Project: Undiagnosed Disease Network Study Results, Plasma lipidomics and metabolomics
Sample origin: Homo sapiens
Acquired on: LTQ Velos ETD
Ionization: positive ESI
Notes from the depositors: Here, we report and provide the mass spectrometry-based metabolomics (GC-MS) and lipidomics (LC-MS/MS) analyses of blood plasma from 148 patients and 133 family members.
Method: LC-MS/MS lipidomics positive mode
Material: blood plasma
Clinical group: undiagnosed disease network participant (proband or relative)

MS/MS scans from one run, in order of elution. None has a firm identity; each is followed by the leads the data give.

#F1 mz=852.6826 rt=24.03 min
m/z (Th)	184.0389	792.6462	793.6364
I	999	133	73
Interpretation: Probably PC O-42:4, C50H94NO7P, as [M+H]+. A better scan would help confirm this.
Annotated peaks: 184.0389: C11H6NO2+

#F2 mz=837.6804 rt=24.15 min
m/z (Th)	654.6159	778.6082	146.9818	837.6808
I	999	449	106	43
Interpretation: Probably SM 42:1;O2, C47H95N2O6P, as [M+Na]+.
Annotated peaks: 146.9818: C2H5NaO4P+; 778.6082: C44H86NNaO6P+ (C3H9N lost); 837.6808: C47H95N2NaO6P+ (precursor)

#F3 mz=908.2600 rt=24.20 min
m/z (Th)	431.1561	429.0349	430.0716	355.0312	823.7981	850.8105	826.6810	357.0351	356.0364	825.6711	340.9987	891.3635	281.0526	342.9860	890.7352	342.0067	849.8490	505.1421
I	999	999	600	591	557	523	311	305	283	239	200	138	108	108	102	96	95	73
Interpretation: Likely siloxane background ion. A better scan would help confirm this.

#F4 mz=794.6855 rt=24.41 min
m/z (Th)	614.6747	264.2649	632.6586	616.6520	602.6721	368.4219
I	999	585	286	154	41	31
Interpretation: Tentative composition C48H92NO7+.

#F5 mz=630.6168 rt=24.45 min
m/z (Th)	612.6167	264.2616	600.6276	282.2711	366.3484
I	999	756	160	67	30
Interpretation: Tentative composition C42H80NO2+. Some main peaks are unassigned, so the spectrum may be mixed.

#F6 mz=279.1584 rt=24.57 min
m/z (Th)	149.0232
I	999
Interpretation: Likely formula C16H22O4 ([M+H]+, ion C16H23O4+).
Ranked candidates for C16H22O4 [M+H]+: Dibutyl phthalate, CCCCOC(=O)c1ccccc1C(=O)OCCCC 0.27; Diisobutyl phthalate, CC(C)COC(=O)c1ccccc1C(=O)OCC(C)C 0.08; Octyl hydrogen phthalate, CCCCCCCCOC(=O)c1ccccc1C(=O)O 0.06; not listed 0.59
Annotated peaks: 149.0232: C8H5O3+

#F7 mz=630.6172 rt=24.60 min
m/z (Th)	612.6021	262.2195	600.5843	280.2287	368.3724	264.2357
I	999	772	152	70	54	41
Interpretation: Tentative composition C42H80NO2+. A better scan would help confirm this.

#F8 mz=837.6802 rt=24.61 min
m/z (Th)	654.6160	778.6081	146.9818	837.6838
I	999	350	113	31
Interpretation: Probably SM 42:1;O2, C47H95N2O6P, as [M+Na]+.
Annotated peaks: 146.9818: C2H5NaO4P+; 778.6081: C44H86NNaO6P+ (C3H9N lost); 837.6838: C47H95N2NaO6P+ (precursor)

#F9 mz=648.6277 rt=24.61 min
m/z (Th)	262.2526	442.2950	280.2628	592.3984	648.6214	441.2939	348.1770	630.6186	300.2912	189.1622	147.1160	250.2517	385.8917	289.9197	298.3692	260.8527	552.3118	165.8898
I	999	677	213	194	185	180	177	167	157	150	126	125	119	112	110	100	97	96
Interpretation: Likely formula C42H81NO3 ([M+H]+, ion C42H82NO3+).

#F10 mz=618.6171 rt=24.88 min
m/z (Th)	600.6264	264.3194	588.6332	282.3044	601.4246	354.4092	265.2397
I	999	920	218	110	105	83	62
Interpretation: Likely inorganic or metal-containing ion.

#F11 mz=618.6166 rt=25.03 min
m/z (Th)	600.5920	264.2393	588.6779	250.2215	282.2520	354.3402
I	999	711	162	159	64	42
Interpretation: The ion is C41H80NO2+. A better scan would help confirm this. Some main peaks are unassigned, so the spectrum may be mixed.

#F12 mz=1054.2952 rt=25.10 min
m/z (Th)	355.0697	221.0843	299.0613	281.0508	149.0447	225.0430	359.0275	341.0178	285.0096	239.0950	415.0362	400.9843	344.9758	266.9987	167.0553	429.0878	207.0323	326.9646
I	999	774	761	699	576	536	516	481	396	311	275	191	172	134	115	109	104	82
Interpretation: Small ions: 149.0447 C5H9O5+.

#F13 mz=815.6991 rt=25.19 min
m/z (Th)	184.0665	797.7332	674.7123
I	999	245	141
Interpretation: Tentative composition C47H96N2O6P+.

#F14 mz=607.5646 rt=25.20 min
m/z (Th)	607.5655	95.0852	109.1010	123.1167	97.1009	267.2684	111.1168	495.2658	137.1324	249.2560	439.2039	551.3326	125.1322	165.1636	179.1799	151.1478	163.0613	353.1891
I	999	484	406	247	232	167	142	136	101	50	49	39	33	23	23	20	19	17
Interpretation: The ion is C39H75O4+. Class: Glycerolipids.
Annotated peaks: 95.0852: C7H11+; 97.1009: C7H13+; 109.1010: C8H13+; 111.1168: C8H15+; 123.1167: C9H15+; 125.1322: C9H17+; 137.1324: C10H17+; 151.1478: C11H19+; 165.1636: C12H21+; 179.1799: C13H23+; 267.2684: C18H35O+; 607.5655: C39H75O4+ (precursor)

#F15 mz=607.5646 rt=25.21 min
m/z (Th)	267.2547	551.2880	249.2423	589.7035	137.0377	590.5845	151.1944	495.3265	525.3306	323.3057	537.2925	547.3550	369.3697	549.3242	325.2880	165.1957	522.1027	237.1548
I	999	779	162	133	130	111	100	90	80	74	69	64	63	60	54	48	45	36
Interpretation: The ion is C39H75O4+. A better scan would help confirm this.

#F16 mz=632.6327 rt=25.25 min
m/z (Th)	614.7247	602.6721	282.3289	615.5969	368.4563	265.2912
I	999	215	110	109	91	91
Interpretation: Tentative composition C42H82NO2+. A better scan would help confirm this. Some main peaks are unassigned, so the spectrum may be mixed.

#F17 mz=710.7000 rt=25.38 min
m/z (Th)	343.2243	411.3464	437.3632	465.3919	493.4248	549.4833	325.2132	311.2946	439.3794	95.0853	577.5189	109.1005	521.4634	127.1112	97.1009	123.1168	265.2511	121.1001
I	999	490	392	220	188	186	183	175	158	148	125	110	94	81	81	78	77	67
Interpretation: Tentative composition C45H92NO4+.

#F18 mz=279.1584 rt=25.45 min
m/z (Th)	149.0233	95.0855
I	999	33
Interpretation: Tentatively Dibutyl phthalate, CCCCOC(=O)c1ccccc1C(=O)OCCCC or a related isomer (C16H22O4, [M+H]+).
Ranked candidates for C16H22O4 [M+H]+: Dibutyl phthalate, CCCCOC(=O)c1ccccc1C(=O)OCCCC 0.52; Diisobutyl phthalate, CC(C)COC(=O)c1ccccc1C(=O)OCC(C)C 0.07; MEHP, CCCCC(CC)COC(=O)c1ccccc1C(=O)O 0.05; not listed 0.36
Annotated peaks: 149.0233: C8H5O3+

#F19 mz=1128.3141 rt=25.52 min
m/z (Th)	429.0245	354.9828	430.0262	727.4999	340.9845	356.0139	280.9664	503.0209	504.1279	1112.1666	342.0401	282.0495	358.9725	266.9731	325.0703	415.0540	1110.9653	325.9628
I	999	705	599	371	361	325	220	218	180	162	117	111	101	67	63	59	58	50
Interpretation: Likely siloxane background ion. A better scan would help confirm this.

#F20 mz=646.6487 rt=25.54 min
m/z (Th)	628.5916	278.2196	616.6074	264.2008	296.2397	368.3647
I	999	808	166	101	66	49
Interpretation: The ion is C43H84NO2+. A better scan would help confirm this. Some main peaks are unassigned, so the spectrum may be mixed.

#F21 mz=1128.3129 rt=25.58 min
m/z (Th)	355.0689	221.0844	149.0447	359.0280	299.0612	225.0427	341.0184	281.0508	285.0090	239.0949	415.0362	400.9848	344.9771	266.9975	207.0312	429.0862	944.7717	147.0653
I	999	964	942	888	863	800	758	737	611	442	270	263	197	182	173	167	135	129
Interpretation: Small ions: 149.0447 C5H9O5+, 147.0653 C6H11O4+.

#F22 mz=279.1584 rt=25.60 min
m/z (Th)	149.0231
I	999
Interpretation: Likely formula C16H22O4 ([M+H]+, ion C16H23O4+).
Ranked candidates for C16H22O4 [M+H]+: Dibutyl phthalate, CCCCOC(=O)c1ccccc1C(=O)OCCCC 0.29; Diisobutyl phthalate, CC(C)COC(=O)c1ccccc1C(=O)OCC(C)C 0.08; Octyl hydrogen phthalate, CCCCCCCCOC(=O)c1ccccc1C(=O)O 0.06; not listed 0.57
Annotated peaks: 149.0231: C8H5O3+

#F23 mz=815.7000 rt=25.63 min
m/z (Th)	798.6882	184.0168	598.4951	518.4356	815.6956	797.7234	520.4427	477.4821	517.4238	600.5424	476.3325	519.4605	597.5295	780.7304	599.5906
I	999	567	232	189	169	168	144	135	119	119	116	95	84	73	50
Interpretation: Tentative composition C47H96N2O6P+. A better scan would help confirm this.

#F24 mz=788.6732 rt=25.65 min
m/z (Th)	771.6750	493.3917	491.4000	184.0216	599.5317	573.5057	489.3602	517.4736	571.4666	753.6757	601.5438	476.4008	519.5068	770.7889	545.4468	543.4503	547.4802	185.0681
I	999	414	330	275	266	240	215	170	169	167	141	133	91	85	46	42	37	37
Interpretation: Tentative composition C49H90NO6+.

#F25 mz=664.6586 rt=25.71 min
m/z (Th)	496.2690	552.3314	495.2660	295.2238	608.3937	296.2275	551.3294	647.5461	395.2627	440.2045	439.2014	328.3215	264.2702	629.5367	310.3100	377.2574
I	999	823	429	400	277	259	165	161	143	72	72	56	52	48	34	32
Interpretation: Tentative composition C43H86NO3+. Some main peaks are unassigned, so the spectrum may be mixed.
